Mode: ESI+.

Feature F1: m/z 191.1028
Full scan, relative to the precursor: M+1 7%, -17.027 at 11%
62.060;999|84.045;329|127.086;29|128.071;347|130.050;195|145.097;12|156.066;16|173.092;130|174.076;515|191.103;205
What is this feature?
[M+H]+ of C7H14N2O4; best candidate, uncertain: n5-(2-hydroxyethyl)-l-glutamine, NC(CCC(=O)NCCO)C(=O)O. Class: Carboxylic acids and derivatives. RT 8.4 min. Collision energy 30.
Candidates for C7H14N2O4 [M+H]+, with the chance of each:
0.65 n5-(2-hydroxyethyl)-l-glutamine, NC(CCC(=O)NCCO)C(=O)O
0.12 2-amino-5-(2-aminoethoxy)-5-oxopentanoic acid, NCCOC(=O)CCC(N)C(=O)O
0.23 none of these

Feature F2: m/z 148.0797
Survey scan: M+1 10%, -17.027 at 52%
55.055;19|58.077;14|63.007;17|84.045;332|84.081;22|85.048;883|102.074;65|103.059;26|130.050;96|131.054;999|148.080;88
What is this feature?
Mass differences fit NH3 to 131.054. RT 8.4 min. Collision energy 30.

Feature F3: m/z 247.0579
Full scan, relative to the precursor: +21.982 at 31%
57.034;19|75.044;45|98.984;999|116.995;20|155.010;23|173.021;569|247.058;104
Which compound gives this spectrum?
Fragment formulas: 173.021 C3H10O6P+, 98.984 H4O4P+. Likely glycero-3-phospho-(1'-glycerol), O=P(O)(OCC(O)CO)OCC(O)CO (C6H15O8P, [M+H]+). RT 8.5 min. Collision energy 30.
Candidates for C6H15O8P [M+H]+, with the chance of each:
0.72 glycero-3-phospho-(1'-glycerol), O=P(O)(OCC(O)CO)OCC(O)CO
0.04 O=P(O)(OCC(O)CO)OC(CO)CO
0.24 none of these

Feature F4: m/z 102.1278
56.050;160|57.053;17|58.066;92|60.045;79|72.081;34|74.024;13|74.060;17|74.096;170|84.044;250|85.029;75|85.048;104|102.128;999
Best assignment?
Peaks explained: 74.096 C4H12N+, 72.081 C4H10N+, 58.066 C3H8N+. Ion formula C6H16N+; adduct and structure open. The spectrum may be mixed. RT 8.5 min. Collision energy 30.

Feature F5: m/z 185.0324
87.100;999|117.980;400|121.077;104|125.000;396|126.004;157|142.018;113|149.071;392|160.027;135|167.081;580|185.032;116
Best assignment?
Unknown. RT 8.5 min. Collision energy 30.

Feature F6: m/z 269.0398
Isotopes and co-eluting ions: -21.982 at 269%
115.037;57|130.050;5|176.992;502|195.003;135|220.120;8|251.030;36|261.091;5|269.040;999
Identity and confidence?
[M+Na]+ of C6H15O8P; best candidate, uncertain: glycero-3-phospho-(1'-glycerol), O=P(O)(OCC(O)CO)OCC(O)CO. RT 8.5 min. Collision energy 30.
Candidates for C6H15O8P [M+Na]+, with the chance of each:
0.51 glycero-3-phospho-(1'-glycerol), O=P(O)(OCC(O)CO)OCC(O)CO
0.07 bis(1,3-dihydroxypropan-2-yl) hydrogen phosphate, O=P(O)(OC(CO)CO)OC(CO)CO
0.04 O=P(O)(OCC(O)CO)OC(CO)CO
0.38 none of these

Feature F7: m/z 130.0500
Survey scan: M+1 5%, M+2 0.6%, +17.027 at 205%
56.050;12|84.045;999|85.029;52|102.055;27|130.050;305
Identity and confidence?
Ion formula C5H8NO3+; adduct and structure open. RT 8.5 min. Collision energy 30.
Candidates, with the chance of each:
0.30 glutamic acid, NC(CCC(=O)O)C(=O)O as [M+H-H2O]+
0.05 Pyroglutamic acid, O=C1CCC(C(=O)O)N1 as [M+H]+
0.65 none of these

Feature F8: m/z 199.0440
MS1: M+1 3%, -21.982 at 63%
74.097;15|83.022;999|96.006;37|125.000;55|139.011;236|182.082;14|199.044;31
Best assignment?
Likely Allantoic acid, NC(=O)NC(NC(N)=O)C(=O)O (C4H8N4O4, [M+Na]+). Class: Carboxylic acids and derivatives. RT 8.5 min. Collision energy 30.
Candidates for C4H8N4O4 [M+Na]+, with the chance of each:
0.87 Allantoic acid, NC(=O)NC(NC(N)=O)C(=O)O
0.13 none of these

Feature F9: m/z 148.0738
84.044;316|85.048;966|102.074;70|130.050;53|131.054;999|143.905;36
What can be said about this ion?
By mass alone: 84.044 C4H6NO+. Possible markers: 84.044 (glutamate or glutamine fragment). The spectrum may be mixed. RT 8.5 min. Collision energy 30.

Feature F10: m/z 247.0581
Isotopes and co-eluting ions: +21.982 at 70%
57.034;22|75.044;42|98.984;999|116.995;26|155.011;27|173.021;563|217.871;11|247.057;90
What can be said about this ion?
Main product ions: 173.021 C3H10O6P+, 98.984 H4O4P+, 75.044 C3H7O2+. Likely glycero-3-phospho-(1'-glycerol), O=P(O)(OCC(O)CO)OCC(O)CO (C6H15O8P, [M+H]+). RT 8.6 min. Collision energy 30.
Candidates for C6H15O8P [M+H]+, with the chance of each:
0.72 glycero-3-phospho-(1'-glycerol), O=P(O)(OCC(O)CO)OCC(O)CO
0.04 O=P(O)(OCC(O)CO)OC(CO)CO
0.24 none of these

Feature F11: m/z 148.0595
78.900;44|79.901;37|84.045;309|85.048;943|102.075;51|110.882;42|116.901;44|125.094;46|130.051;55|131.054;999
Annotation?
Mass differences fit CH2O2 + H2O to 84.045. By mass alone: 84.045 C4H6NO+. Possible markers: 84.045 (glutamate or glutamine fragment). The spectrum may be mixed. RT 8.6 min. Collision energy 30.

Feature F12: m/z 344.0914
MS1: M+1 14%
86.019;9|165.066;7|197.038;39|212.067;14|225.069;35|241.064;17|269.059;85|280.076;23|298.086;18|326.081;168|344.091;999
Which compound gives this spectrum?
Ion formula probably C13H18N3O6S+. RT 8.6 min. Collision energy 30.

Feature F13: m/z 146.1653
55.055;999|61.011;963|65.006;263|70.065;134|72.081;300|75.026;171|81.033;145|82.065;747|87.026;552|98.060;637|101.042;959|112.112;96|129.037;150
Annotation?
Likely spermidine, NCCCCNCCCN or a close isomer (C7H19N3, [M+H]+). Some main peaks are unassigned, so the spectrum may be mixed. The spectrum may be mixed. RT 8.6 min. Collision energy 30.

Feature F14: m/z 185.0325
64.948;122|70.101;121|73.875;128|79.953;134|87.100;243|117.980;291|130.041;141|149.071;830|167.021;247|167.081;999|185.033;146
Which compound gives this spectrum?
Mass differences fit H2O to 167.021. RT 8.6 min. Collision energy 30.

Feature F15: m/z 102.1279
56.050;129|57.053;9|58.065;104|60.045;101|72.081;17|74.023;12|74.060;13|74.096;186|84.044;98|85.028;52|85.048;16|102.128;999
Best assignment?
Peaks explained: 74.096 C4H12N+, 72.081 C4H10N+, 58.065 C3H8N+. [M+H]+ of C6H15N; best candidate, uncertain: Triethylamine, CCN(CC)CC. RT 8.6 min. Collision energy 30.

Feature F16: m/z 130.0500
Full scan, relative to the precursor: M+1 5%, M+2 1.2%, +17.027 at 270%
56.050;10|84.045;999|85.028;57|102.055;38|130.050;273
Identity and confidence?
Assigned ions: 85.028 C4H5O2+, 84.045 C4H6NO+. Ion formula C5H8NO3+; adduct and structure open. RT 8.6 min. Collision energy 30.
Candidates, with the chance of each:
0.30 glutamic acid, NC(CCC(=O)O)C(=O)O as [M+H-H2O]+
0.05 Pyroglutamic acid, O=C1CCC(C(=O)O)N1 as [M+H]+
0.03 4-Oxoproline, O=C1CNC(C(=O)O)C1 as [M+H]+
0.62 none of these

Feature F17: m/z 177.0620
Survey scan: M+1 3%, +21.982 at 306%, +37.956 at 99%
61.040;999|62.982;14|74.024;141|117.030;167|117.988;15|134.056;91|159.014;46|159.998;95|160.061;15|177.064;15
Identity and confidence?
Peaks explained: 117.030 C3H5N2O3+, 74.024 C2H4NO2+. Likely Allantoic acid, NC(=O)NC(NC(N)=O)C(=O)O (C4H8N4O4, [M+H]+). Class: Carboxylic acids and derivatives. RT 8.6 min. Collision energy 30.
Candidates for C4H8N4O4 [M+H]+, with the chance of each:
0.90 Allantoic acid, NC(=O)NC(NC(N)=O)C(=O)O
0.10 none of these

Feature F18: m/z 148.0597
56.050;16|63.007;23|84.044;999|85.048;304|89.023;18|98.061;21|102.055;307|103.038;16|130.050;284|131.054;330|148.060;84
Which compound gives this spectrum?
Mass differences fit CH2O2 to 102.055, CH2O2 + H2O to 84.044. By mass alone: 130.050 C5H8NO3+, 102.055 C4H8NO2+, 84.044 C4H6NO+. Possible markers: 84.044 (glutamate or glutamine fragment). The spectrum may be mixed. RT 8.6 min. Collision energy 30.

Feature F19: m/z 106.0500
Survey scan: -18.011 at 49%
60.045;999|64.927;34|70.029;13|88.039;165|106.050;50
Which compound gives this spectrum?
[M+H]+ of C3H7NO3; best candidate, uncertain: SERINE, NC(CO)C(=O)O. Class: Carboxylic acids and derivatives. RT 8.6 min. Collision energy 30.
Candidates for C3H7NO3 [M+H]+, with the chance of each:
0.62 SERINE, NC(CO)C(=O)O
0.38 none of these

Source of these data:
Species: Arabidopsis thaliana
Acquired on: Thermo Q Exactive HF hybrid Orbitrap
Sample: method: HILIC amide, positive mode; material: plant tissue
Study: Arabidopsis Nit1 knockout metabolomics
